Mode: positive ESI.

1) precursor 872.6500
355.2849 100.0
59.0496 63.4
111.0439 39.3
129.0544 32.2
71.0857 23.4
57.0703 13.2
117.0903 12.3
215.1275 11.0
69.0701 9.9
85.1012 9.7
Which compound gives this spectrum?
Small ions: 129.0544 C6H9O3+, 111.0439 C6H7O2+, 85.1012 C6H13+, 71.0857 C5H11+, 69.0701 C5H9+, 59.0496 C3H7O+, 57.0703 C4H9+. No confident formula. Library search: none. Elutes at 10.0 min.

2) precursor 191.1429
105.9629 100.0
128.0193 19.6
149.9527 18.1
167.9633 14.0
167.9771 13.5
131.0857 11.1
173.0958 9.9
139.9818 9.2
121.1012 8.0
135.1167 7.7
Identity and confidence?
Best ion formula, uncertain: C13H19O+. Much of the strong signal is not assigned to this ion. Elutes at 4.4 min.

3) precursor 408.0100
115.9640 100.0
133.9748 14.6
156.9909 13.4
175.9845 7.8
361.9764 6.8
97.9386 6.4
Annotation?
Reads as inorganic or metal-containing ion. Estimated probability 0.80. Elutes at 10.9 min.

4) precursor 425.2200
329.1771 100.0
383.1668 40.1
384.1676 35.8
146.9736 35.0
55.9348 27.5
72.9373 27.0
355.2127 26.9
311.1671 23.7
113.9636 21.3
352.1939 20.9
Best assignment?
No confident formula. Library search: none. Elutes at 7.8 min.

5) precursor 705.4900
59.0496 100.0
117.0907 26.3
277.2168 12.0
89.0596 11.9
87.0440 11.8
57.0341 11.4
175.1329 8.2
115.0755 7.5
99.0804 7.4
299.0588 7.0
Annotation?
Small ions: 117.0907 C6H13O2+, 115.0755 C6H11O2+, 99.0804 C6H11O+, 89.0596 C4H9O2+, 87.0440 C4H7O2+, 59.0496 C3H7O+, 57.0341 C3H5O+. No confident formula. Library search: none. Elutes at 9.5 min.

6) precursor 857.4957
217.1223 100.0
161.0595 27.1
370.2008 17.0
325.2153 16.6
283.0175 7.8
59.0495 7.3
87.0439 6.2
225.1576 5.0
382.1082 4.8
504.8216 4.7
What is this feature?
Small ions: 87.0439 C4H7O2+, 59.0495 C3H7O+. No confident formula. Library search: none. Elutes at 8.6 min.

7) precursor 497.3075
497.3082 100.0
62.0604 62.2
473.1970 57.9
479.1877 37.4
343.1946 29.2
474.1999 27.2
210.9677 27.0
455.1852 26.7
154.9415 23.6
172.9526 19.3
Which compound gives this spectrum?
Small ions: 62.0604 C2H8NO+. No confident formula. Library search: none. Elutes at 6.0 min.

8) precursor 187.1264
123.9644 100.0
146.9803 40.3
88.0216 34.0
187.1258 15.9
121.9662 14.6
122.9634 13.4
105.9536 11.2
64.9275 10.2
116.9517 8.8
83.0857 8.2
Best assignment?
Best ion formula, uncertain: C9H19N2S+. This spectrum alone may not be enough to confirm it. Much of the strong signal is not assigned to this ion. Elutes at 7.5 min.

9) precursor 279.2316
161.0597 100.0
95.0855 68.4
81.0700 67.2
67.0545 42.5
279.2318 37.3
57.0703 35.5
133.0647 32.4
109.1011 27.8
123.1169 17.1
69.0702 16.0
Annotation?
The ion is C18H31O2+. Estimated probability 1.00. Elutes at 8.0 min.
Peak assignments: 279.2318 = C18H31O2+ precursor; 133.0647 = C9H9O+; 123.1169 = C9H15+; 109.1011 = C8H13+; 95.0855 = C7H11+; 81.0700 = C6H9+; 69.0702 = C5H9+; 67.0545 = C5H7+; 57.0703 = C4H9+

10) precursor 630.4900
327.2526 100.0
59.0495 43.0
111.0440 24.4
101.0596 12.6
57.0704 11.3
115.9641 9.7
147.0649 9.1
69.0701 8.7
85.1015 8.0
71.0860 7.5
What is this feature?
Small ions: 111.0440 C6H7O2+, 101.0596 C5H9O2+, 85.1015 C6H13+, 71.0860 C5H11+, 69.0701 C5H9+, 59.0495 C3H7O+, 57.0704 C4H9+. No confident formula. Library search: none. Elutes at 9.7 min.

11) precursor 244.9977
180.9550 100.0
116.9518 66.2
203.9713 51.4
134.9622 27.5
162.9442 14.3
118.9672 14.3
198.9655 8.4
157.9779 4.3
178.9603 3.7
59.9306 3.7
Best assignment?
Reads as inorganic or metal-containing ion. Estimated probability 0.65. Elutes at 10.5 min.

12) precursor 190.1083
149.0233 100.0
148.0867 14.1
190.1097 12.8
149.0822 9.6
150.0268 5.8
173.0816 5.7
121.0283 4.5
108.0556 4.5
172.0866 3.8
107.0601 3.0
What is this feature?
C9H12N5+; most likely C9H11N5 as [M+H]+. No structure assigned. Much of the strong signal is not assigned to this ion. Elutes at 9.1 min.

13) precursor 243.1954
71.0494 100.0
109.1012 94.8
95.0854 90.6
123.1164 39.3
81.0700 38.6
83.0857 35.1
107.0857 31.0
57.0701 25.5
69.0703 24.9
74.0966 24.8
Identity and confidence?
C14H27O3+; most likely C14H26O3 as [M+H]+. No structure assigned. Estimated probability 0.85. Elutes at 5.6 min.
Ranked candidates for C14H26O3 [M+H]+: 13-keto myristic acid, CC(=O)CCCCCCCCCCCC(=O)O (0.11); not listed (0.89)
Peak assignments: 123.1164 = C9H15+; 109.1012 = C8H13+; 107.0857 = C8H11+; 95.0854 = C7H11+; 83.0857 = C6H11+; 81.0700 = C6H9+; 71.0494 = C4H7O+; 69.0703 = C5H9+; 57.0701 = C4H9+

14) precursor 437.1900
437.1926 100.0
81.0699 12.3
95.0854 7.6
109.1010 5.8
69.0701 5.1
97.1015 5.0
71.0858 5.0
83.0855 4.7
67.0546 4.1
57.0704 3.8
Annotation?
Ranked ion formulas (unconfirmed): C33H25O+ 0.57. If C33H25O+: fragments: 95.0854 C7H11+, 83.0855 C6H11+, 81.0699 C6H9+, 71.0858 C5H11+, 69.0701 C5H9+, 67.0546 C5H7+, 57.0704 C4H9+. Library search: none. Elutes at 8.5 min.

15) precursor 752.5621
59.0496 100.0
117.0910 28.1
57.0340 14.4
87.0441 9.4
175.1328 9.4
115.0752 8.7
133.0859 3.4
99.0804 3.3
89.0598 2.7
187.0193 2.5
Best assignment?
Small ions: 117.0910 C6H13O2+, 115.0752 C6H11O2+, 87.0441 C4H7O2+, 59.0496 C3H7O+, 57.0340 C3H5O+. Ranked ion formulas (unconfirmed): C50H74NO4+ 0.16. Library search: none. Elutes at 9.2 min.

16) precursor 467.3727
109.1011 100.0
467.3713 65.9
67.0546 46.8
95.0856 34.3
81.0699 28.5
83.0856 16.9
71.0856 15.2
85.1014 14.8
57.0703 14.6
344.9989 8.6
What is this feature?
Best ion formula, uncertain: C28H51O5+. Estimated probability 0.81. Elutes at 8.9 min.
Peak assignments: 467.3713 = C28H51O5+ precursor; 109.1011 = C8H13+; 95.0856 = C7H11+; 85.1014 = C6H13+; 83.0856 = C6H11+; 81.0699 = C6H9+; 71.0856 = C5H11+; 67.0546 = C5H7+; 57.0703 = C4H9+

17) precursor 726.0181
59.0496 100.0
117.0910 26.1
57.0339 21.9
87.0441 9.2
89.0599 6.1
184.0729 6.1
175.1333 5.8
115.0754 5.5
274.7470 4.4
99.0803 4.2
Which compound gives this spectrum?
Small ions: 117.0910 C6H13O2+, 115.0754 C6H11O2+, 89.0599 C4H9O2+, 87.0441 C4H7O2+, 59.0496 C3H7O+, 57.0339 C3H5O+. No confident formula. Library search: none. Elutes at 9.0 min.

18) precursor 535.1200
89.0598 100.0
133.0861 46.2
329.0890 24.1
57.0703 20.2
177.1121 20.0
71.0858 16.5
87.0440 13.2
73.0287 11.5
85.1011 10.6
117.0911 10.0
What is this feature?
Small ions: 133.0861 C6H13O3+, 117.0911 C6H13O2+, 89.0598 C4H9O2+, 87.0440 C4H7O2+, 85.1011 C6H13+, 73.0287 C3H5O2+, 71.0858 C5H11+, 57.0703 C4H9+. Commonly read as 133.0861 (polyethylene glycol unit), 89.0598 (polyethylene glycol unit), though other structures fit. Ranked ion formulas (unconfirmed): C23H23N2O13+ 0.11. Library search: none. Elutes at 8.3 min.

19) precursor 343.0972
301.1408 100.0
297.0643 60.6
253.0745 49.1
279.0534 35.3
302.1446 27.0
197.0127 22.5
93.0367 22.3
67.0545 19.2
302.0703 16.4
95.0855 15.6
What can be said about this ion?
Small ions: 95.0855 C7H11+, 67.0545 C5H7+. No confident formula. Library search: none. Elutes at 6.8 min.

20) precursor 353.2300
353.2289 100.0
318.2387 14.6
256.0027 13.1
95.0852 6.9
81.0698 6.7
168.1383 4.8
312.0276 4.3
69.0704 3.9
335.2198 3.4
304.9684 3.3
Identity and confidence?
Best ion formula, uncertain: C18H34NaO5+. This ion alone may not settle the call. Estimated probability 0.54. Elutes at 6.0 min.
Peak assignments: 353.2289 = C18H34NaO5+ precursor; 335.2198 = C18H32NaO4+ loss of H2O; 95.0852 = C7H11+; 81.0698 = C6H9+; 69.0704 = C5H9+

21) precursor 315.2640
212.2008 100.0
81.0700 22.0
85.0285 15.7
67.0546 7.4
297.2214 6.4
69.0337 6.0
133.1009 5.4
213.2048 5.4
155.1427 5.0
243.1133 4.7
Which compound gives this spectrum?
C17H35N2O3+; most likely C17H34N2O3 as [M+H]+. No structure assigned. Estimated probability 0.90. Elutes at 4.2 min.
Ranked candidates: 2-[3-(decanoylamino)propyl-dimethylazaniumyl]acetate, CCCCCCCCCC(=O)NCCC[N+](C)(C)CC(=O)[O-] as [M+H]+ (0.29); carboxymethyl-[3-(decanoylamino)propyl]-dimethylazanium, CCCCCCCCCC(=O)NCCC[N+](C)(C)CC(=O)O as [M]+ (0.14); not listed (0.57)
Peak assignments: 212.2008 = C13H26NO+; 155.1427 = C10H19O+; 133.1009 = C10H13+; 85.0285 = C4H5O2+; 81.0700 = C6H9+; 69.0337 = C4H5O+; 67.0546 = C5H7+

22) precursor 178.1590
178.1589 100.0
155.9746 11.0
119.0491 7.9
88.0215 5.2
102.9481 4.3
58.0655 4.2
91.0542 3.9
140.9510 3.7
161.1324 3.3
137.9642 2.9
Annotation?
Best ion formula, uncertain: C12H20N+. This ion alone may not settle the call. Elutes at 4.1 min.

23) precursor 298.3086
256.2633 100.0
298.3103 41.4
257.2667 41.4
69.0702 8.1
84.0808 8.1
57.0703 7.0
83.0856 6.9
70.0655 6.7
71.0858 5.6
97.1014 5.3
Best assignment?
C19H40NO+; most likely C19H39NO as [M+H]+. No structure assigned. Estimated probability 0.84. Elutes at 8.5 min.
Peak assignments: 298.3103 = C19H40NO+ precursor; 256.2633 = C16H34NO+ loss of C3H6; 97.1014 = C7H13+; 84.0808 = C5H10N+; 83.0856 = C6H11+; 71.0858 = C5H11+; 70.0655 = C4H8N+; 69.0702 = C5H9+; 57.0703 = C4H9+

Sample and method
Organism: Mus musculus
MS platform: Q Exactive
Extract: methanol-water (4:1)
Method: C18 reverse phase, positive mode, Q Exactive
Material: serum
Treatment: control (no sleep deprivation)
Strain: C57BL/6N
Health: healthy
Title: ONR Primary - plasma
